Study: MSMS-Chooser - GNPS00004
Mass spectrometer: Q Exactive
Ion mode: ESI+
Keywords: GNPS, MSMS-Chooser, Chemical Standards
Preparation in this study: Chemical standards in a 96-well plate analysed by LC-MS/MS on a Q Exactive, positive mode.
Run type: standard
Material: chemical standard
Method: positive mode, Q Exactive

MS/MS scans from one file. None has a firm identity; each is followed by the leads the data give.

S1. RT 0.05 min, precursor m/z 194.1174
194.118 : 100.0 C11H16NO2+ precursor
135.044 : 54.6 C8H7O2+ loss of C3H9N
84.960 : 26.8
58.066 : 14.7 C3H8N+
102.971 : 2.7
120.981 : 1.7
107.049 : 1.6
64.978 : 1.2
149.060 : 1.2
56.966 : 0.9
167.071 : 0.8
56.981 : 0.7
66.012 : 0.6
Assignment: [M]+ of C11H16NO2; best candidate, uncertain: (4-carboxyphenyl)methyl-trimethylazanium, C[N+](C)(C)Cc1ccc(C(=O)O)cc1. Confidence 0.53.
Candidates for C11H16NO2 [M]+, with the chance of each: (4-carboxyphenyl)methyl-trimethylazanium, C[N+](C)(C)Cc1ccc(C(=O)O)cc1: 53% | (3-carboxyphenyl)methyl-trimethylazanium, C[N+](C)(C)Cc1cccc(C(=O)O)c1: 5% | not listed: 42%

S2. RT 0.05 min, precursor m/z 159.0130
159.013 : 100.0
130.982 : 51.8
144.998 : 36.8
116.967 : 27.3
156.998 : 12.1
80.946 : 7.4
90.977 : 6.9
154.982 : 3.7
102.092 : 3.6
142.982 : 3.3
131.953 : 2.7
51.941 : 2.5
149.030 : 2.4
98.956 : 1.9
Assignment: Likely inorganic or metal-containing ion. Confidence 0.80.

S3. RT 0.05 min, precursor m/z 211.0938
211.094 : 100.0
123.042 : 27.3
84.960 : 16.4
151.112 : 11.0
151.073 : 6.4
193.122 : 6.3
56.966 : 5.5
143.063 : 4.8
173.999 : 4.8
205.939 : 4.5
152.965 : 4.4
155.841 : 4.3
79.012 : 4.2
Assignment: C9H16NaO4+; most likely C9H16O4 as [M+Na]+. No structure assigned.

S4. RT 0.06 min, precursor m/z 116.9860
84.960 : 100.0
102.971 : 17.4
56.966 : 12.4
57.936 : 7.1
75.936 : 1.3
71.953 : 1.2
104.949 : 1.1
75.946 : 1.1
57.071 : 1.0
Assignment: Likely inorganic or metal-containing ion. Confidence 0.80.

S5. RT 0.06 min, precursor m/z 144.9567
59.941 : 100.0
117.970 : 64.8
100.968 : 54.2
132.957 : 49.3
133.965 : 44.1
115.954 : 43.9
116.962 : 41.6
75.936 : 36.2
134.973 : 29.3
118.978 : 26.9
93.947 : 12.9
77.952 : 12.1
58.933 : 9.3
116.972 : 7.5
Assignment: Likely inorganic or metal-containing ion. Confidence 0.80.

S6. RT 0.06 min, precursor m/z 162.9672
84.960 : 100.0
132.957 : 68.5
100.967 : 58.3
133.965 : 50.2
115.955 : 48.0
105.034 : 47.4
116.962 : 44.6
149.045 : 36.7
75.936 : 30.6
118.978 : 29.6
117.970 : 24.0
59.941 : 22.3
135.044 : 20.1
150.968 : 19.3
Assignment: Likely inorganic or metal-containing ion. Confidence 0.80.

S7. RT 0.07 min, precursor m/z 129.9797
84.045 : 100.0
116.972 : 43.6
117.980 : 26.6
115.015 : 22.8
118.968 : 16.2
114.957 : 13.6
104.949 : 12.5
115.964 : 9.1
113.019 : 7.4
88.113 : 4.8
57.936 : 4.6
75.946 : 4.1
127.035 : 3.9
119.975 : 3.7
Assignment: Likely inorganic or metal-containing ion. Confidence 0.80.

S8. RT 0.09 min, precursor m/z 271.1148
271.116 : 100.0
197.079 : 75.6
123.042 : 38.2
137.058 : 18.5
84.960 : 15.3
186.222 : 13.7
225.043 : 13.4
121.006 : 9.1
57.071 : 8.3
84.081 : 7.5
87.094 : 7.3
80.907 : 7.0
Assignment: Small ions: 57.071 C4H9+. No formula scored well. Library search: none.

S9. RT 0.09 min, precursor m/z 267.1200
267.120 : 100.0 C12H20NaO5+ precursor
209.078 : 30.0 C9H14NaO4+ loss of C3H6O
123.042 : 12.5 C5H8NaO2+
179.104 : 6.9 C9H16NaO2+ loss of C3H4O3
57.071 : 4.9 C4H9+
193.083 : 4.8 C9H14NaO3+ loss of C3H6O2
72.082 : 3.8
84.960 : 3.7
51.001 : 3.1
59.003 : 3.1
Assignment: C12H20NaO5+; most likely C12H20O5 as [M+Na]+. No structure assigned. Confidence 0.72.

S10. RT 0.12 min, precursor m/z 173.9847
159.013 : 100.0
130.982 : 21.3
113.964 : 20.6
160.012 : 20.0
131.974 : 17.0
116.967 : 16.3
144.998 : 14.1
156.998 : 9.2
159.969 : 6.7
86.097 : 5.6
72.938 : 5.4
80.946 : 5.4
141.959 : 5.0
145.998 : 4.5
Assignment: Likely inorganic or metal-containing ion. Confidence 0.80.

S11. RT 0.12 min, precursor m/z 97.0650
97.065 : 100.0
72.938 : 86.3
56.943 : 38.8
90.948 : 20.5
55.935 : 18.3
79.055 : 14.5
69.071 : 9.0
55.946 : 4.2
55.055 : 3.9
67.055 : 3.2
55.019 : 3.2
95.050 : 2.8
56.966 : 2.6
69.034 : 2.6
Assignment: Tentative composition C6H9O+. This spectrum alone may not be enough to confirm it. Much of the strong signal is not assigned to this ion.

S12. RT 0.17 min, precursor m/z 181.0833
123.042 : 100.0 C5H8NaO2+ loss of C3H6O
181.084 : 63.1 C8H14NaO3+ precursor
84.960 : 11.3
159.013 : 6.3
123.081 : 5.7 C8H11O+ loss of H3NaO2
149.024 : 4.8
121.101 : 4.4
163.039 : 4.1
158.017 : 2.9
102.971 : 2.8
105.963 : 2.5
135.080 : 2.4
107.086 : 2.4
95.086 : 2.3
Assignment: Tentative composition C8H14NaO3+. Confidence 0.87.
Candidates for C8H14O3 [M+Na]+, with the chance of each: 1-hydroxypropyl 2-methylbut-2-enoate, CC=C(C)C(=O)OC(O)CC: 27% | 4-hydroxy-4-methylheptane-2,6-dione, CC(=O)CC(C)(O)CC(C)=O: 9% | 1-hydroxypropyl 3-methylbut-2-enoate, CCC(O)OC(=O)C=C(C)C: 7% | 6-hydroxy-6-methylheptane-2,4-dione, CC(=O)CC(=O)CC(C)(C)O: 6% | not listed: 51%

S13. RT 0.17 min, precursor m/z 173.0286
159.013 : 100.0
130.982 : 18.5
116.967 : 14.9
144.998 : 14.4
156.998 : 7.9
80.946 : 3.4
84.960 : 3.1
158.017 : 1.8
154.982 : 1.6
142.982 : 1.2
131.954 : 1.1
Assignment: Reads as magnesium adduct ion (MgC4H6N4ONa+). Confidence 0.83.

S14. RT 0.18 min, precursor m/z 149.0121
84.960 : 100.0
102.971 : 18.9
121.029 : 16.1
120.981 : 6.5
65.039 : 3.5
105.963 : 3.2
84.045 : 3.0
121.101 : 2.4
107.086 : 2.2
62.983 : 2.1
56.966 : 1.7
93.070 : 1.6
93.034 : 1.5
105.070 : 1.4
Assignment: Reads as calcium adduct ion (CaC3H9O4+). Confidence 0.72.

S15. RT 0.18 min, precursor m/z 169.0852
109.065 : 100.0 C7H9O+ loss of C2H4O2
123.081 : 37.5 C8H11O+ loss of CH2O2
81.071 : 33.3 C6H9+ loss of C3H4O3
111.044 : 21.8 C6H7O2+ loss of C3H6O
169.086 : 19.0 C9H13O3+ precursor
84.960 : 18.6
130.982 : 12.8
56.966 : 9.0
127.076 : 8.5 C7H11O2+ loss of C2H2O
116.967 : 7.4
102.970 : 7.0
154.942 : 6.8
144.998 : 6.8
159.013 : 6.0
Assignment: C9H13O3+; most likely C9H12O3 as [M+H]+. No structure assigned. Confidence 0.90.
Candidates for C9H12O3 [M+H]+, with the chance of each: 3-methyl-2-(3-oxobutyl)-2H-furan-5-one, CC(=O)CCC1OC(=O)C=C1C: 18% | 3,5-dimethyl-5-(2-oxopropyl)furan-2-one, CC(=O)CC1(C)C=C(C)C(=O)O1: 14% | CC(=O)CCC1=C(C)COC1=O (in silico): 7% | CC(=O)CC1OC(=O)C(C)=C1C (in silico): 3% | not listed: 58%
